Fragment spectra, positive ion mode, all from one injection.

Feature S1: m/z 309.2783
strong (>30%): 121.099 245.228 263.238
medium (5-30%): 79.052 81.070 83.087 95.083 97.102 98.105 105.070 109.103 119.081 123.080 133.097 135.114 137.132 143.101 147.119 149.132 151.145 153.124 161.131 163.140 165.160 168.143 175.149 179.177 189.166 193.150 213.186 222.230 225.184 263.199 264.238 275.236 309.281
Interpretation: The ion is C20H37O2+. Retention time: 505 s.

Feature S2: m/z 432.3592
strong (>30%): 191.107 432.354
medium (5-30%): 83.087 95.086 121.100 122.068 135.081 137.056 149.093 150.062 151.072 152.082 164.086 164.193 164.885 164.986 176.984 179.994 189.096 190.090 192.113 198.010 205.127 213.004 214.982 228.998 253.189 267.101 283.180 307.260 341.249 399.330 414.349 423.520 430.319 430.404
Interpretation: Tentative formulas, best first: C24H51NO3P+ (34% of fragment height); C26H46N3O2+ (34% of fragment height). Fragments with one fitting formula: 135.081 C9H11O+, 95.086 C7H11+. Retention time: 507 s.

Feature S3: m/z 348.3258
strong (>30%): 348.327 [precursor]
medium (5-30%): 86.096 [C5H12N+]
weak (<5%): 81.071 [C6H9+] 138.086 177.128 185.093 222.184 [C14H24NO+] 237.175
Interpretation: Ion formula probably C23H42NO+. Retention time: 497 s.

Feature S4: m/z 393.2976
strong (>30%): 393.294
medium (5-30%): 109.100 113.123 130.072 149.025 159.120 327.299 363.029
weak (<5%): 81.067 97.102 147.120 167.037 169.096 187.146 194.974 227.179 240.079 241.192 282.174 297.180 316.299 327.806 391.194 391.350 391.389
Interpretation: Fragments with one fitting formula: 109.100 C8H13+, 97.102 C7H13+. Retention time: 503 s.

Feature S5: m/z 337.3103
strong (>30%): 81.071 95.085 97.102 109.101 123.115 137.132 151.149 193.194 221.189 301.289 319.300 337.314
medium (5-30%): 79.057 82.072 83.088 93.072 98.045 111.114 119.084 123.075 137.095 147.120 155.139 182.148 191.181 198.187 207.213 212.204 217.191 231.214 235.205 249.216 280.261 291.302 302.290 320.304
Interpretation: The ion is C22H41O2+. Retention time: 490 s.

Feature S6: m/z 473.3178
strong (>30%): 361.191 [C21H30O3P+] 417.256 [C25H38O3P+ (C4H8 lost)] 473.317 [precursor]
medium (5-30%): 97.101 [C7H13+] 173.037 249.072 264.208 305.131 [C17H22O3P+] 306.142 307.111 307.134 311.290 352.336 362.190 363.176 411.345 413.360 418.258 419.253 470.398 471.272 471.335
weak (<5%): 117.069 209.223 211.206 249.810 281.110 291.310 351.322 405.702 415.359
Interpretation: C29H46O3P+; most likely C29H45O3P as [M+H]+. No structure assigned. Likely class: Benzene and substituted derivatives. This scan alone may not settle the call. Retention time: 504 s.
Ranked candidates for C29H45O3P [M+H]+: bis(2,4-ditert-butylphenyl) methyl phosphite, COP(Oc1ccc(C(C)(C)C)cc1C(C)(C)C)Oc1ccc(C(C)(C)C)cc1C(C)(C)C 0.24; CC(C)(C)c1ccc(OP(C)(=O)Oc2ccc(C(C)(C)C)cc2C(C)(C)C)c(C(C)(C)C)c1 0.07; Cc1cc(C(C)(C)C)c(OP(O)Oc2ccc(C(C)(C)C)cc2C(C)(C)C)c(C(C)(C)C)c1 0.03; something else 0.66

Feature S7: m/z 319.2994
strong (>30%): 319.299 [precursor]
medium (5-30%): 81.070 [C6H9+] 93.070 [C7H9+] 97.103 109.065 [C7H9O+] 121.101 [C9H13+] 165.166 167.144 [C11H19O+] 179.143 [C12H19O+] 193.154 301.285
weak (<5%): 79.054 [C6H7+] 95.084 97.065 [C6H9O+] 98.108 113.097 119.085 [C9H11+] 123.080 [C8H11O+] 124.085 137.126 148.080 151.083 161.131 [C12H17+] 168.139 172.029 179.182 180.151 181.159 [C12H21O+] 189.161 191.181 203.183 217.198 221.191 [C15H25O+ (C7H14 lost)] 231.211 [C17H27+ (C5H12O lost)] 289.291 302.292
Interpretation: Ion formula probably C22H39O+. Retention time: 488 s.

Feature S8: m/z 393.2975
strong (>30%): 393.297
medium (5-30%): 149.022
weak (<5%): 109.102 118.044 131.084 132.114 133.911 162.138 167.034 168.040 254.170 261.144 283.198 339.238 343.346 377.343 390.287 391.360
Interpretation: Ion formula probably C24H41O4+. This scan alone may not settle the call. Retention time: 501 s.

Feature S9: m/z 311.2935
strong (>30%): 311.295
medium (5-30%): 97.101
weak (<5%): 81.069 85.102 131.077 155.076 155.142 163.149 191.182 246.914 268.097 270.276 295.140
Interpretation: C20H39O2+; most likely C20H38O2 as [M+H]+. No structure assigned. Retention time: 492 s.

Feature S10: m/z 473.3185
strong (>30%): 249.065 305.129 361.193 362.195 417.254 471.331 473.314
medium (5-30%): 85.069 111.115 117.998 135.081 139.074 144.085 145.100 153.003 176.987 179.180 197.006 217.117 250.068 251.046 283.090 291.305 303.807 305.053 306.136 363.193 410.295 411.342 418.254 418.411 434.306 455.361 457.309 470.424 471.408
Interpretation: Ion formula probably C29H46O3P+. This scan alone may not settle the call. Retention time: 502 s.

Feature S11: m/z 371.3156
strong (>30%): 129.054 [C6H9O3+] 147.066 [C6H11O4+]
medium (5-30%): 101.060 [C5H9O2+] 111.044 [C6H7O2+] 111.117 [C8H15+] 130.060 148.065 241.178 [C14H25O3+] 259.197 268.111 285.013 311.294 [C20H39O2+ (C2H4O2 lost)] 331.220 352.228 355.082 356.071 369.317
weak (<5%): 267.001 283.033 287.005
Interpretation: [M+H]+ of C22H42O4; best candidate, uncertain: Di(2-ethylhexyl) adipate, CCCCC(CC)COC(=O)CCCCC(=O)OCC(CC)CCCC. Likely class: Fatty Acyls. Retention time: 502 s.
Ranked candidates for C22H42O4 [M+H]+: Di(2-ethylhexyl) adipate, CCCCC(CC)COC(=O)CCCCC(=O)OCC(CC)CCCC 0.68; bis(2,2,4-trimethylpentyl) hexanedioate, CC(C)CC(C)(C)COC(=O)CCCCC(=O)OCC(C)(C)CC(C)C 0.05; Dioctyl adipate, CCCCCCCCOC(=O)CCCCC(=O)OCCCCCCCC 0.04; something else 0.23

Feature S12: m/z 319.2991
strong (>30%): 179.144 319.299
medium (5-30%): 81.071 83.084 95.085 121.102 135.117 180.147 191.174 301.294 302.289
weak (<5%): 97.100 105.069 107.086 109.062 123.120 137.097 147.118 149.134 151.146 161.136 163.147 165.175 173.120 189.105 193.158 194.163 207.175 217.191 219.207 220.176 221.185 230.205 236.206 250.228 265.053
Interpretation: The ion is C22H39O+. This scan alone may not settle the call. Retention time: 489 s.

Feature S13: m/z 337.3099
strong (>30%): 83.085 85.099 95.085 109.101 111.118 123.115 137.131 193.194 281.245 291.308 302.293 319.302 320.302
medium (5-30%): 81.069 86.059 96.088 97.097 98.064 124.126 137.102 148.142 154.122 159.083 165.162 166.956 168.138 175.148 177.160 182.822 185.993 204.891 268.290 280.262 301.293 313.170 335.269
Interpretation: The ion is C22H41O2+. This scan alone may not settle the call. Retention time: 491 s.

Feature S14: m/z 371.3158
strong (>30%): 101.059 [C5H9O2+] 129.055 [C6H9O3+] 147.066
medium (5-30%): 83.085 [C6H11+] 111.042 130.057 241.179 [C14H25O3+] 242.188 245.183 259.196 351.297
weak (<5%): 83.048 113.130 121.100 148.068 209.184 211.994 239.157 286.017 348.775 355.056 369.334 369.437 371.317 [precursor]
Interpretation: The ion is C22H43O4+. This scan alone may not settle the call. Retention time: 500 s.

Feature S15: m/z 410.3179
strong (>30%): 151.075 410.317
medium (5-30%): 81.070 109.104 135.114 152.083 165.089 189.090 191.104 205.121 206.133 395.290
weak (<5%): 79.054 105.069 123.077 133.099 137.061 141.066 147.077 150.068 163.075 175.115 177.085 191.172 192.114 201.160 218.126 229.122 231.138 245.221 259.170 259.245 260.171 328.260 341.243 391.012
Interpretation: Fragments with one fitting formula: 105.069 C8H9+, 81.070 C6H9+, 79.054 C6H7+. Retention time: 509 s.

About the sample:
Source: Homo sapiens
Instrument: maXis impact HD
Extract: 90% ethanol-water
Method: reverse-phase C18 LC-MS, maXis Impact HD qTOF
Material: stool (fecal swab)
Study: American Gut Phase 1 - Metabolomics
